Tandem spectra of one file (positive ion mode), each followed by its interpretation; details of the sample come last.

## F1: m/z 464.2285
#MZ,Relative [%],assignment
74.0601,29,C3H8NO+
85.0648,38,C5H9O+
99.0441,22,C5H7O2+
100.0393,33,C4H6NO2+
105.0698,20,C8H9+
126.0186,28,C5H4NO3+
144.0654,33,C6H10NO3+
152.0343,46,C7H6NO3+
159.1169,28,
161.1326,39,
170.0447,22,C7H8NO4+
173.1325,31,
177.1274,30,C12H17O+
180.0652,22,C9H10NO3+
188.0553,100,C7H10NO5+
201.1273,25,C14H17O+
203.1432,22,C14H19O+
215.1432,21,C15H19O+
224.0921,22,C11H14NO4+
225.1636,31,C17H21+
241.1585,57,C17H21O+
243.1740,42,C17H23O+
257.1536,25,C17H21O2+
259.1701,37,C17H23O2+
384.1795,23,C22H26NO5+ (C2H8O3 lost)
428.2048,18,
446.2195,21,
448.2346,19,
Result: C24H34NO8+; most likely C24H33NO8 as [M+H]+. No structure assigned. Elutes at 177 s.

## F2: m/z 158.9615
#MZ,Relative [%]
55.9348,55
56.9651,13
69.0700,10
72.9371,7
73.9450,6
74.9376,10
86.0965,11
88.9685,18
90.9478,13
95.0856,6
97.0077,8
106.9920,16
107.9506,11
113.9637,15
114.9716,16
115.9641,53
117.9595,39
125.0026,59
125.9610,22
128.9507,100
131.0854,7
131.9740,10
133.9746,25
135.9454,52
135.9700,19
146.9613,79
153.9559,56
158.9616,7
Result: Reads as inorganic or metal-containing ion. Elutes at 177 s.

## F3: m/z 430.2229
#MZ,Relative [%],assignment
83.0492,18,C5H7O+
85.0648,18,C5H9O+
100.0393,21,C4H6NO2+
102.0549,15,C4H8NO2+
121.0649,21,C8H9O+
136.0758,17,C8H10NO+
144.0656,25,C6H10NO3+
152.0342,43,C7H6NO3+
159.1169,100,
162.0549,46,C9H8NO2+
164.0706,77,C9H10NO2+
169.1008,12,C13H13+
170.0451,18,C7H8NO4+
177.1275,35,C12H17O+
188.0554,61,C7H10NO5+
190.0862,78,C11H12NO2+
208.0968,62,C11H14NO3+
225.1637,35,C17H21+
227.1795,28,C17H23+
241.1588,25,C17H21O+
243.1740,32,C17H23O+
259.1704,14,
287.1638,19,C18H23O3+
298.1798,100,C19H24NO2+
299.1832,22,
312.1951,24,C20H26NO2+
340.1903,59,C21H26NO3+ (C3H6O3 lost)
341.1944,18,
Result: Tentative composition C24H32NO6+. This ion alone may not settle the call. Elutes at 177 s.

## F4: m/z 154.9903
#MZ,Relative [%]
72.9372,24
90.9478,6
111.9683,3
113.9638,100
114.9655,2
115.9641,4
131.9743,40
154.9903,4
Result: Reads as inorganic or metal-containing ion. Elutes at 182 s.

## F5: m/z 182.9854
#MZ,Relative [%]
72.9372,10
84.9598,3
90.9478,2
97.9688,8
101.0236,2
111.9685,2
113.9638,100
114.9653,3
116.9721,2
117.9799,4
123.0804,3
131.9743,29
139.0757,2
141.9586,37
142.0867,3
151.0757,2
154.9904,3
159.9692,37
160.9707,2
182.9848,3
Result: Reads as inorganic or metal-containing ion. Elutes at 182 s.

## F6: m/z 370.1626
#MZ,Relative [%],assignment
59.9387,2,
95.0492,1,C6H7O+
95.0854,1,C7H11+
100.0391,1,C4H6NO2+
201.1254,1,C12H18NaO+
210.0373,8,C7H9NNaO5+
219.0651,1,C12H11O4+
231.0644,1,C13H11O4+
326.1361,12,C17H21NNaO4+ (C2H4O lost)
327.1393,2,
330.0428,1,
352.1514,1,C19H23NNaO4+ (H2O lost)
368.2166,1,
370.1621,100,C19H25NNaO5+ (precursor)
Result: C19H25NNaO5+; most likely C19H25NO5 as [M+Na]+. No structure assigned. Elutes at 185 s.
Possible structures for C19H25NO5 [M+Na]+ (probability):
CC(O)C1NC(=O)C(=C(O)C2(C)C(C)C=CC3CC(O)C=CC32)C1=O (in silico), p=5%
CC1C=CC2CCCCC2C1c1cc(ONCCO)c(C=O)c(=O)o1, p=5%
other, p=90%

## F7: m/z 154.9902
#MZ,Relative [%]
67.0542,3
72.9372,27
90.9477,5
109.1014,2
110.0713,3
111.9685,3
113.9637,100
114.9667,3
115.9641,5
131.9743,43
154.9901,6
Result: Reads as inorganic or metal-containing ion. Elutes at 195 s.

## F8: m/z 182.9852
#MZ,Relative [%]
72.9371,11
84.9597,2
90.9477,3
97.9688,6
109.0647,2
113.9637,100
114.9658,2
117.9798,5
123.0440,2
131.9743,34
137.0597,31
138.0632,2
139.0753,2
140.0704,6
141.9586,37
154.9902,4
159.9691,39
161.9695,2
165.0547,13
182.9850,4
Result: Reads as inorganic or metal-containing ion. Elutes at 199 s.

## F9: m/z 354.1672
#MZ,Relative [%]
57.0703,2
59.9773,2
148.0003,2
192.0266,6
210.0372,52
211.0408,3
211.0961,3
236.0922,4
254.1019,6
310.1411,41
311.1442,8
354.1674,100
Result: Composition C19H25NNaO4+; not identified further. This ion alone may not settle the call. Elutes at 214 s.

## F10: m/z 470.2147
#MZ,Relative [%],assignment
140.0682,3,C5H11NNaO2+
166.0480,2,
301.1770,2,
368.1457,1,
408.1746,1,
412.1727,1,
426.1881,47,C22H29NNaO6+ (C2H4O lost)
427.1919,11,
428.2039,3,C22H31NNaO6+ (C2H2O lost)
452.2052,2,C24H31NNaO6+ (H2O lost)
468.1993,1,
470.2148,100,C24H33NNaO7+ (precursor)
Result: C24H33NNaO7+; most likely C24H33NO7 as [M+Na]+. No structure assigned. Elutes at 217 s.

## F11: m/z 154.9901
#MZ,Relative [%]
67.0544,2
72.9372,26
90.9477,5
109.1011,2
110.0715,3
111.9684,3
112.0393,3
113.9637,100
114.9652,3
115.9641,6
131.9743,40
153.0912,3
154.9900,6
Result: Reads as inorganic or metal-containing ion. Elutes at 219 s.

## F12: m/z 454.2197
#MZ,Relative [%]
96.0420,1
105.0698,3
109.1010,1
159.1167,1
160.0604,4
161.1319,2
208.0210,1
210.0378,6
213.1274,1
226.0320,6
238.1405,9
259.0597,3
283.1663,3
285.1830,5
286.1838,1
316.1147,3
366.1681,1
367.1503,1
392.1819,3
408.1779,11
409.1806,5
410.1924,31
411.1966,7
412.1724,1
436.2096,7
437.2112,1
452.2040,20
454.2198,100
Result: C24H33NNaO6+; most likely C24H33NO6 as [M+Na]+. No structure assigned. Elutes at 226 s.

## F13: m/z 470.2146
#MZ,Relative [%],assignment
426.1884,51,C22H29NNaO6+ (C2H4O lost)
427.1914,14,
428.2033,3,C22H31NNaO6+ (C2H2O lost)
468.1992,1,
470.2150,100,C24H33NNaO7+ (precursor)
Result: C24H33NNaO7+; most likely C24H33NO7 as [M+Na]+. No structure assigned. Elutes at 229 s.

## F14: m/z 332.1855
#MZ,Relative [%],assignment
81.0700,9,C6H9+
84.0444,9,C4H6NO+
126.0184,8,C5H4NO3+
126.0548,14,C6H8NO2+
131.0855,9,C10H11+
138.0552,10,C7H8NO2+
144.0654,11,C6H10NO3+
147.1169,15,C11H15+
152.0343,67,C7H6NO3+
161.1326,20,
163.1481,71,C12H19+
164.1514,9,
170.0448,99,C7H8NO4+
171.0486,16,
188.0553,100,
189.1274,9,C13H17O+
259.0599,10,
270.1488,12,C17H20NO2+ (C2H6O2 lost)
284.1642,24,C18H22NO2+ (CH4O2 lost)
285.1676,10,
288.1589,12,C17H22NO3+ (C2H4O lost)
296.1654,8,C19H22NO2+ (2 H2O lost)
304.1905,58,C18H26NO3+ (CO lost)
305.1937,11,
312.1601,8,
314.1753,16,C19H24NO3+ (H2O lost)
330.1704,16,
332.1853,40,C19H26NO4+ (precursor)
Result: Composition C19H26NO4+; not identified further. Elutes at 231 s.

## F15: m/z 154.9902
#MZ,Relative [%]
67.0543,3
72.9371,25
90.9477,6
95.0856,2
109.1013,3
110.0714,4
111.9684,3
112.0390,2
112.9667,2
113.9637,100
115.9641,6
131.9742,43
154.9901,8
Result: Reads as inorganic or metal-containing ion. Elutes at 231 s.

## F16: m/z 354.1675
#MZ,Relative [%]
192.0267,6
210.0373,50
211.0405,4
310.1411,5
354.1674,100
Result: Tentative composition C19H25NNaO4+. Elutes at 243 s.

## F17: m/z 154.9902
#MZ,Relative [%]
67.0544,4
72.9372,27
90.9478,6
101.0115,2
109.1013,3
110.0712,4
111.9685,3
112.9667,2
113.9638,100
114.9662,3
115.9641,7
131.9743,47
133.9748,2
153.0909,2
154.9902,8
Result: Reads as inorganic or metal-containing ion. Elutes at 251 s.

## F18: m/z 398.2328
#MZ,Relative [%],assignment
68.9974,6,C3HO2+
84.0445,20,C4H6NO+
102.0550,16,C4H8NO2+
105.0698,6,C8H9+
126.0186,10,C5H4NO3+
147.1168,7,C11H15+
152.0342,68,C7H6NO3+
159.1167,12,
161.1326,8,
166.0863,9,C9H12NO2+
170.0447,23,C7H8NO4+
173.1326,30,
180.0656,8,C9H10NO3+
187.1480,8,C14H19+
188.0553,100,
189.0587,6,
199.1482,9,C15H19+
201.1636,19,C15H21+
210.1123,15,C11H16NO3+
213.1635,8,C16H21+
227.1792,17,C17H23+
229.1950,32,C17H25+
286.1434,7,C17H20NO3+
336.1956,8,C22H26NO2+ (C2H6O2 lost)
354.2057,6,C22H28NO3+ (C2H4O lost)
370.2384,14,C23H32NO3+ (CO lost)
380.2230,6,C24H30NO3+ (H2O lost)
398.2352,7,C24H32NO4+ (precursor)
Result: C24H32NO4+; most likely C24H31NO4 as [M+H]+. No structure assigned. Class: Pyrrolines. Elutes at 253 s.
Possible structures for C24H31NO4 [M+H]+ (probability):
Altercrasin E, CC=CC1C=C2C=CC3CC(C)CCC3C2(C)C(=O)C12C(=O)NC(C(C)O)C2=O, p=15%
CC=CC=CC1C=CC2CC(C)C=CC2C1(C)C(O)=C1C(=O)NC(C(C)O)C1=O (in silico), p=10%
other, p=75%

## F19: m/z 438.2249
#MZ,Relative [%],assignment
59.9176,3,
192.0266,10,C7H7NNaO4+
210.0373,100,C7H9NNaO5+
211.0408,8,
269.1877,14,C17H26NaO+
394.1988,13,C22H29NNaO4+ (C2H4O lost)
395.2021,3,
420.2142,11,C24H31NNaO4+ (H2O lost)
421.2180,3,
438.2250,97,C24H33NNaO5+ (precursor)
Result: C24H33NNaO5+; most likely C24H33NO5 as [M+Na]+. No structure assigned. Elutes at 253 s.

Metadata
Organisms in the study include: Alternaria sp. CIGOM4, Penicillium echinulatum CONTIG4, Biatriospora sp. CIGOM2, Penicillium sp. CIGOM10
Acquired on: Q Exactive Plus
Extract: methanol-chloroform 1:1, defatted with hexane
Material: fungal solid rice culture extract
Study: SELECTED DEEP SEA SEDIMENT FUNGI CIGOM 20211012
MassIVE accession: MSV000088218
